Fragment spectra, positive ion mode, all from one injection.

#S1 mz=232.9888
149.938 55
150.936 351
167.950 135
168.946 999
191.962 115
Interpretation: Likely inorganic or metal-containing ion. (p = 0.80). It comes off at 443 s.

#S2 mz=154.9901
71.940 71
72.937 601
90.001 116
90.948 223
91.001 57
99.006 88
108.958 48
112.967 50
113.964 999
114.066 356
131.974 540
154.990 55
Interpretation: Likely inorganic or metal-containing ion. (p = 0.80). It comes off at 443 s.

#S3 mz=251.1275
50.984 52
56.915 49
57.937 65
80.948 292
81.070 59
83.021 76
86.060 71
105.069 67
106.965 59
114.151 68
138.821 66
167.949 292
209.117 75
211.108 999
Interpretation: Low-mass fragments fit 105.069 C8H9+, 86.060 C4H8NO+, 81.070 C6H9+. It comes off at 444 s.

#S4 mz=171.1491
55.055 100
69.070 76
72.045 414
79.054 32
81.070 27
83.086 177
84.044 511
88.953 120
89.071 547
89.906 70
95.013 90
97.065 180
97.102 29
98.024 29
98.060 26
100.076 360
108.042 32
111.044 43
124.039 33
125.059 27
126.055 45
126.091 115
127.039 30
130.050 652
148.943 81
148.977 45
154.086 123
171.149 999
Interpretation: Composition C9H19N2O+; not identified further. (p = 1.00). It comes off at 444 s.
Peaks: 55.055: C4H7+; 69.070: C5H9+; 72.045: C3H6NO+; 79.054: C6H7+; 81.070: C6H9+; 83.086: C6H11+; 84.044: C4H6NO+; 89.071: C3H9N2O+; 97.065: C6H9O+; 97.102: C7H13+; 98.060: C5H8NO+; 100.076: C5H10NO+; 126.091: C7H12NO+; 171.149: C9H19N2O+ precursor

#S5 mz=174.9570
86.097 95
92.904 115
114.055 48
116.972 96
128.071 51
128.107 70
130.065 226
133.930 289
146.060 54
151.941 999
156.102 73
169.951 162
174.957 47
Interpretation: Likely inorganic or metal-containing ion. A better scan would help confirm this. (p = 0.78). It comes off at 444 s.

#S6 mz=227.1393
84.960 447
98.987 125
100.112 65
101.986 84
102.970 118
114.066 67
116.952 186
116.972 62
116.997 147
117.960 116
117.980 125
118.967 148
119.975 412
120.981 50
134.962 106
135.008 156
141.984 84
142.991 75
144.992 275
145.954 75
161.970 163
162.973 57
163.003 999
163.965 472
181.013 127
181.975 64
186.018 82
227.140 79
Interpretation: Low-mass fragments fit 100.112 C6H14N+. It comes off at 445 s.

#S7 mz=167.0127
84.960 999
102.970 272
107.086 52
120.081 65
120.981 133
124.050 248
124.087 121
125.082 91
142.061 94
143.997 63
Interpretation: Reads as calcium adduct ion (CaC5H7N2O2+). A better scan would help confirm this. (p = 0.84). It comes off at 445 s.

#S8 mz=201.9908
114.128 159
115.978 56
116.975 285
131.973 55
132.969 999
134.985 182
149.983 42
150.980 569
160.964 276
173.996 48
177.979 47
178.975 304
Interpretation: Likely inorganic or metal-containing ion. (p = 0.80). It comes off at 447 s.

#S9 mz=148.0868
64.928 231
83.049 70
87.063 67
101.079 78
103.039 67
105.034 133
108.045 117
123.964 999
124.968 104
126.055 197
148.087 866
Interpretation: Composition C8H10N3+; not identified further. This ion alone may not settle the call. Some main peaks are unassigned, so the spectrum may be mixed. It comes off at 448 s.

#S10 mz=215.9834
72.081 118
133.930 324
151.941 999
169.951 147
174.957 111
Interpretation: Likely inorganic or metal-containing ion. (p = 0.80). It comes off at 448 s.

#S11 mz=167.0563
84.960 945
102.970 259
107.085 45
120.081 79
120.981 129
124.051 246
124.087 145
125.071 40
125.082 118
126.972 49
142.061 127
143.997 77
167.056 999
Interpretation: Likely formula C6H6N4O2 ([M+H]+, ion C6H7N4O2+). Some main peaks are unassigned, so the spectrum may be mixed. It comes off at 449 s.

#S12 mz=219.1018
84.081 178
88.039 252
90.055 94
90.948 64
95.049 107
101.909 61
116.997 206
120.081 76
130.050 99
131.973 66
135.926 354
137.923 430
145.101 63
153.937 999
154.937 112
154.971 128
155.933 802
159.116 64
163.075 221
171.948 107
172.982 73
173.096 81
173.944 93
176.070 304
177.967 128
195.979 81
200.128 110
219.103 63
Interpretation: Low-mass fragments fit 159.116 C12H15+, 145.101 C11H13+, 95.049 C6H7O+, 84.081 C5H10N+. Often a marker: 84.081 (lysine or pipecolate immonium); isomers are possible. It comes off at 450 s.

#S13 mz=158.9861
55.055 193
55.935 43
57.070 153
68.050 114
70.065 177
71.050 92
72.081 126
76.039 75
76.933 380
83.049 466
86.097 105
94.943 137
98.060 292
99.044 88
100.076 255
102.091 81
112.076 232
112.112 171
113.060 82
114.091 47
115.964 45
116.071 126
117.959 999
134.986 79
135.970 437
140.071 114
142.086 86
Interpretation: Likely inorganic or metal-containing ion. A better scan would help confirm this. (p = 0.76). It comes off at 451 s.

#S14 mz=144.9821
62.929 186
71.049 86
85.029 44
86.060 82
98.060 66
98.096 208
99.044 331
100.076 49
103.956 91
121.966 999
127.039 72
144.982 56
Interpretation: Likely inorganic or metal-containing ion. A better scan would help confirm this. (p = 0.78). It comes off at 452 s.

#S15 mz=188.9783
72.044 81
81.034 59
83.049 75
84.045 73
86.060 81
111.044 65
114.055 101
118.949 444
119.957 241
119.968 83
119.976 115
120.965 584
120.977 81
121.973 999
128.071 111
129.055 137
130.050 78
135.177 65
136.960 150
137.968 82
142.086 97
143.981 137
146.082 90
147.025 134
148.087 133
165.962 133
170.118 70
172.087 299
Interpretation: Likely inorganic or metal-containing ion. A better scan would help confirm this. (p = 0.78). It comes off at 452 s.

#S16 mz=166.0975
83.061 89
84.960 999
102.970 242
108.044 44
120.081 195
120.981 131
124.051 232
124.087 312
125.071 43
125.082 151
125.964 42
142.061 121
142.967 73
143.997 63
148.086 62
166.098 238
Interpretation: Best ion formula, uncertain: C8H12N3O+. Some main peaks are unassigned, so the spectrum may be mixed. It comes off at 453 s.

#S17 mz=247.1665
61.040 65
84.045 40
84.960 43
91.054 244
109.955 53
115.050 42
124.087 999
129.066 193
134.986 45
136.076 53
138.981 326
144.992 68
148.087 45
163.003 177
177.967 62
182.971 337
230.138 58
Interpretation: Possibly a dimer of the ion at 124.087. Low-mass fragments fit 129.066 C5H9N2O2+, 124.087 C6H10N3+. It comes off at 453 s.

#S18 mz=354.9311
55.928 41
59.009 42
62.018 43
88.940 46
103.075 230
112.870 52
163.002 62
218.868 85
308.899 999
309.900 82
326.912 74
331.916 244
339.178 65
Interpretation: Likely inorganic or metal-containing ion. (p = 0.80). It comes off at 454 s.

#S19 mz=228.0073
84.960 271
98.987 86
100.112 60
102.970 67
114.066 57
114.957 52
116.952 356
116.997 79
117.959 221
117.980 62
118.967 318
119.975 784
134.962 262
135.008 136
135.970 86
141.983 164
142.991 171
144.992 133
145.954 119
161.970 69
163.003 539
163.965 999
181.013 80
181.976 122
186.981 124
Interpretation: Likely inorganic or metal-containing ion. (p = 0.80). It comes off at 456 s.

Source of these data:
Organism: Homo sapiens
Acquired on: Q Exactive
This injection: material: urine; method: C18 RP-UHPLC, positive mode, Q Exactive
Project: IIN - Seed Urine Data
